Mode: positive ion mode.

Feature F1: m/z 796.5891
109.1045	7;
129.0206	10;
135.1131	8;
146.9819	9;
163.9578	9;
183.8951	8;
184.0733	100 (C5H15NO4P+);
185.0768	9;
185.9948	6 (C6H5NO4P+);
263.2579	6;
264.2761	7;
275.0836	7;
293.3059	6;
306.9793	9;
341.3017	10;
358.1552	6 (C20H25NO3P+);
446.3043	7 (C23H45NO5P+);
478.3341	7;
497.1810	7;
526.3312	6 (C28H49NO6P+);
528.3434	6 (C28H51NO6P+);
599.4924	9;
600.5138	7;
627.5345	6 (C41H71O4+);
628.5558	7;
655.5732	8;
656.5851	8;
669.5229	7;
723.5231	6;
735.5208	6;
740.5490	7;
756.5626	6;
782.5719	16 (C44H81NO8P+);
787.5928	6;
794.5821	11;
794.6219	13
Annotation: Ion formula probably C45H83NO8P+. A better scan would help confirm this. Estimated probability 0.80. Observed at 14.2 min.

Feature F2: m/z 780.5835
95.0855	6 (C7H11+);
120.0760	5;
135.1171	4 (C10H15+);
146.9797	9;
171.1141	5;
184.0732	100 (C5H15NO4P+);
185.0748	4;
186.0805	5;
189.1653	4;
204.0854	10;
264.2639	5;
269.2292	8;
279.0355	4;
307.2917	5;
361.2741	17 (C23H37O3+);
362.2732	10;
389.3046	16 (C25H41O3+);
390.3070	7;
392.2876	5;
393.2926	7;
478.3302	5 (C24H49NO6P+);
479.3435	4;
502.3279	5 (C26H49NO6P+);
577.5112	8;
578.5201	4;
597.4697	4;
599.4988	6 (C39H67O4+);
600.5023	4;
633.3619	6;
633.8587	5;
637.5729	7;
639.5643	10;
640.5686	5;
641.5812	9;
723.4896	9;
778.4201	5
Annotation: Ion formula probably C45H83NO7P+. A better scan would help confirm this. Estimated probability 0.67. Observed at 16.4 min.

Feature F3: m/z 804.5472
124.9995	2;
146.9818	37;
184.0735	100 (C5H15NO4P+);
185.0774	2;
478.3284	2;
491.2559	2;
601.5178	11 (C39H69O4+);
602.5184	4;
621.4840	6;
622.4897	3;
623.4994	32;
624.5043	11;
625.5073	2;
745.4827	5 (C43H70O8P+);
746.4839	3;
747.4900	31 (C43H72O8P+);
748.4889	10 (C42H71NO8P+);
804.5507	7 (precursor)
Annotation: Tentatively the lipid PC 38:7 (C46H78NO8P, [M+H]+). A better scan would help confirm this. Estimated probability 0.66. Observed at 13.7 min.

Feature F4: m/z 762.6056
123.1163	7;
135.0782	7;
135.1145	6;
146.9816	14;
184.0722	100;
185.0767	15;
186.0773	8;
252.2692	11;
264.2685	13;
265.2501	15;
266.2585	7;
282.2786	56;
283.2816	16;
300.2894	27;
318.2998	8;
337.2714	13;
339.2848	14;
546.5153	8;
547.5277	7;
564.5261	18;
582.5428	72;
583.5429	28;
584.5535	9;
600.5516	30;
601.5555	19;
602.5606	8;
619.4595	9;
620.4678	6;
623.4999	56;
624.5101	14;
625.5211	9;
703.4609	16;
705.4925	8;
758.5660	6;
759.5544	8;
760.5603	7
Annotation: Neutral losses: C6H10O5 to 600.5516, C6H12O6 to 582.5428. Small ions: 123.1163 C9H15+. Observed at 13.1 min.

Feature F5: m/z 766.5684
129.0544	3;
139.1471	3;
146.9832	5 (C4H4O4P+);
147.1189	3;
163.1470	3;
164.0171	3;
165.1269	3;
184.0737	100 (C5H15NO4P+);
185.0744	15;
186.0769	13;
187.0835	2;
187.1446	4;
188.0824	2;
201.1660	3;
203.1779	6 (C15H23+);
209.1329	3;
282.2795	2;
332.2901	4;
341.3055	7 (C21H41O3+);
361.2713	3;
389.3086	3;
395.3027	3;
397.1819	3;
479.3217	3;
504.3451	3;
561.5331	3;
627.5371	11 (C41H71O4+);
629.5508	14 (C41H73O4+);
630.5558	3;
667.4439	3;
762.5610	4;
762.6053	3;
763.5883	9;
764.5652	4;
764.6324	3;
766.5643	6 (precursor)
Annotation: Ion formula probably C44H81NO7P+. Estimated probability 0.59. Observed at 14.1 min.

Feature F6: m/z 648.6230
115.9644	9;
117.9605	9;
125.9598	7;
150.9715	8;
173.9523	6;
252.2701	11;
253.2713	14;
254.2843	7 (C17H36N+);
262.2530	33 (C18H32N+);
263.2578	9;
264.2677	100 (C18H34N+);
265.2690	8;
266.2748	8;
268.1497	6;
280.2652	14;
282.2807	14;
285.2867	5;
291.2914	6;
300.1379	6;
337.2166	7;
349.3607	7;
369.3826	6;
384.9814	6;
522.9634	6;
600.5830	5;
601.6028	7;
607.0383	7;
610.9623	5;
612.6096	7 (C42H78NO+);
613.5991	9;
630.6143	11 (C42H80NO2+);
631.6320	6;
631.6405	6;
632.6534	6;
645.4775	7;
646.4993	6
Annotation: Ion formula probably C42H82NO3+. A better scan would help confirm this. Estimated probability 0.61. Observed at 15.1 min.

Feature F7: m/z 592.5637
46.9292	3;
95.0746	4;
107.0829	4;
115.9653	5;
135.1200	3;
147.1109	3;
166.1567	3;
221.2209	4;
237.2427	5;
250.2531	17 (C17H32N+);
250.3046	4;
251.2528	5;
252.2667	4;
262.2525	100 (C18H32N+);
262.3091	5;
263.2571	22;
264.2635	7;
264.3116	4;
280.2637	15 (C18H34NO+);
281.2704	7;
290.2836	3;
305.3009	4;
309.3165	5 (C21H41O+);
312.3192	3;
326.3204	3;
338.2482	4;
493.0302	4;
529.9457	4;
556.5315	9;
574.5535	11 (C38H72NO2+);
575.5620	4;
576.4410	4;
576.5594	5;
589.3969	4;
590.4052	4;
590.5546	4
Annotation: Probably Cer 38:2;O2, C38H73NO3, as [M+H]+. Estimated probability 0.76. Observed at 14.3 min.

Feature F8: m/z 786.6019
115.9699	8;
117.9596	10;
146.9833	11 (C4H4O4P+);
159.0214	5;
163.0090	6;
183.0350	6;
184.0724	100 (C5H15NO4P+);
185.0771	11;
186.0712	6;
200.9520	6;
239.2245	5;
417.1319	5;
444.2391	6;
480.2515	5;
497.2118	5;
499.0151	5;
502.3327	6;
505.3704	4;
506.3603	5 (C26H53NO6P+);
547.0247	5;
548.3800	5;
549.0093	4;
562.3703	7;
569.3389	6;
572.5964	5;
600.5032	9;
601.4972	6 (C35H70O5P+);
603.5441	5 (C36H76O4P+);
698.5464	4 (C40H77NO6P+);
702.0804	5;
716.0283	6;
724.5074	9;
750.5275	4;
756.4822	6;
783.8312	6;
786.5921	8 (precursor)
Annotation: Ion formula probably C44H85NO8P+. Estimated probability 0.76. Observed at 15.5 min.

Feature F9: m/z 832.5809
64.0716	6;
146.9814	100 (C2H5NaO4P+);
148.9837	10;
184.0725	72;
341.3063	10;
342.3098	7;
465.2359	7 (C23H39NaO6P+);
469.2596	17 (C24H40NO6P+•);
489.2363	18 (C25H39NaO6P+);
490.2460	7;
502.3275	7;
504.3498	8;
528.3446	14;
570.2636	7;
604.5419	8;
627.5292	22;
628.5432	10;
629.5502	26;
630.5496	10;
648.4852	8;
648.5434	8;
649.5127	82;
650.5137	49;
651.5319	60;
652.5345	17;
653.5337	7;
717.5616	7;
749.5004	11;
772.5737	7;
773.5027	64 (C43H75NaO8P+);
774.5124	26 (C43H76NaO8P+•);
775.5208	75 (C43H77NaO8P+);
776.5255	26;
808.5798	8;
829.5734	9;
832.5748	81 (precursor)
Annotation: Likely formula C46H84NO8P ([M+Na]+, ion C46H84NNaO8P+). Estimated probability 0.76. Observed at 16.3 min.

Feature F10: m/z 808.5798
93.0690	9 (C7H9+);
97.9763	8;
146.8382	8;
146.9817	92;
147.9772	8;
164.9915	7;
167.1844	7;
175.1488	7 (C13H19+);
184.0744	34 (C12H10NO+);
188.0988	8;
194.9650	7;
203.1840	7;
263.2256	8;
274.2426	9;
294.9135	11;
465.2505	10;
466.2259	7;
467.2640	14;
469.2953	7;
479.2870	8;
576.3588	8;
603.5314	41 (C39H71O4+);
604.5410	19;
606.6073	7;
625.5163	58;
626.5174	17;
627.5276	20;
627.6032	9 (C43H79O2+);
663.4398	7 (C38H64O7P+);
724.5084	8 (C44H71NO5P+);
749.5090	34 (C43H74O8P+);
750.5100	15;
751.5275	12 (C43H76O8P+);
773.5001	7;
789.0311	7;
808.5815	100 (precursor)
Annotation: Ion formula probably C46H83NO8P+. Class: Glycerophospholipids. Estimated probability 0.76. Observed at 15.0 min.

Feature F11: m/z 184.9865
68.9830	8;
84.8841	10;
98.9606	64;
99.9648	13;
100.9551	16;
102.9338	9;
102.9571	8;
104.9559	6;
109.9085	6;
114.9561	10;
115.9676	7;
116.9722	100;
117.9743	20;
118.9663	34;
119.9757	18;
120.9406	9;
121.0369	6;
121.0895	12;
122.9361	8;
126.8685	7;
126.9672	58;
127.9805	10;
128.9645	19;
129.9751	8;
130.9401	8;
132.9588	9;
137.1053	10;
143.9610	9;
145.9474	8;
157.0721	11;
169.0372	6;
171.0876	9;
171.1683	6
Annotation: Reads as inorganic or metal-containing ion. Estimated probability 0.80. Observed at 14.9 min.

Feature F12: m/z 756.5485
64.8946	2;
109.1003	2;
131.8846	2;
132.9334	2;
146.9817	12;
149.1309	3;
162.1382	2;
163.1458	2;
184.0132	2;
184.0732	100 (C5H15NO4P+);
185.0782	2;
204.0242	2;
211.2449	2;
362.2784	3;
363.2834	3;
364.2924	3;
390.2673	2;
416.2736	2;
479.3392	3;
481.3456	2;
489.6774	4;
507.3553	3;
520.3318	2;
537.1860	2;
551.4966	7;
552.5061	2;
573.4858	5 (C37H65O4+);
574.4847	3;
613.5555	7 (C41H73O3+);
614.5649	4;
689.3334	3;
697.4749	7 (C39H70O8P+);
698.4757	7 (C38H69NO8P+);
744.1275	2;
754.8390	2;
756.5447	10 (precursor)
Annotation: Ion formula probably C42H79NO8P+. Estimated probability 0.61. Observed at 14.4 min.

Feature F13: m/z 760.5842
52.9261	8;
125.0058	6;
184.0748	100 (C12H10NO+);
185.0706	6;
221.1412	9;
231.0700	9;
248.0587	9;
262.9289	7;
312.1198	6 (C11H23NO7P+);
368.2289	7;
393.0958	8;
423.0500	7;
433.2833	6;
467.2989	7;
473.9953	7;
478.3163	9;
493.1765	8;
497.0380	9;
502.3231	8;
507.3088	8 (C25H48O8P+);
524.4946	7;
525.8495	10;
527.3151	6;
551.4922	6;
559.4614	7;
562.0392	10;
573.4961	13;
574.4688	10;
609.5622	7;
610.9338	7;
698.5087	6 (C39H73NO7P+);
699.4610	7;
717.2314	10;
751.5082	13;
757.0080	10;
758.0146	6
Annotation: Likely formula C42H82NO8P ([M+H]+, ion C42H83NO8P+). Estimated probability 0.76. Observed at 15.1 min.

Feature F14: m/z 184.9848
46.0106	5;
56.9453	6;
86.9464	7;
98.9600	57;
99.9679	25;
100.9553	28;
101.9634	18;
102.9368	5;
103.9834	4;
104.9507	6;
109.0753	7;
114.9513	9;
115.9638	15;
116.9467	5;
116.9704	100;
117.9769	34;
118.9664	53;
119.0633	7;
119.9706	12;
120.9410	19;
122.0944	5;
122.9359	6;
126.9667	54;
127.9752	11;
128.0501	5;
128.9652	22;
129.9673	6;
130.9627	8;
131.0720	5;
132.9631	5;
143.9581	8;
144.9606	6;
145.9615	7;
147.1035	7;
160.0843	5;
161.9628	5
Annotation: Reads as inorganic or metal-containing ion. Estimated probability 0.80. Observed at 15.4 min.

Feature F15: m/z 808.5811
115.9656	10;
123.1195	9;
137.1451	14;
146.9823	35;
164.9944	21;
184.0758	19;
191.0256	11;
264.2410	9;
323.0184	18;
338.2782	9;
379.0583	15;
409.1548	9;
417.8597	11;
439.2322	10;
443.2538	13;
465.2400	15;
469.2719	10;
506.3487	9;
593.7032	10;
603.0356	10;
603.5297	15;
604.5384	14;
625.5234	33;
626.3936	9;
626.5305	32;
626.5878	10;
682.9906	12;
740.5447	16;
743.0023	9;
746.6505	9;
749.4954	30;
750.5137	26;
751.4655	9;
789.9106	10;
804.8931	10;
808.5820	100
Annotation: Composition C44H84NNaO8P+; not identified further. Another ion of the same compound would help confirm this. Observed at 15.5 min.

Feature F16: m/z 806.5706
124.9999	3;
184.0758	100 (C12H10NO+);
185.0770	11;
806.5691	20 (precursor)
Annotation: Likely formula C46H80NO8P ([M+H]+, ion C46H81NO8P+). Class: Glycerophospholipids. A better scan would help confirm this. Estimated probability 0.81. Observed at 13.3 min.

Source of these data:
Source: Mus musculus
Acquired on: maXis
Preparation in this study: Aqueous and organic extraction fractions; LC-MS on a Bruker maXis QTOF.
Extract: aqueous
Project: Mouse dataset
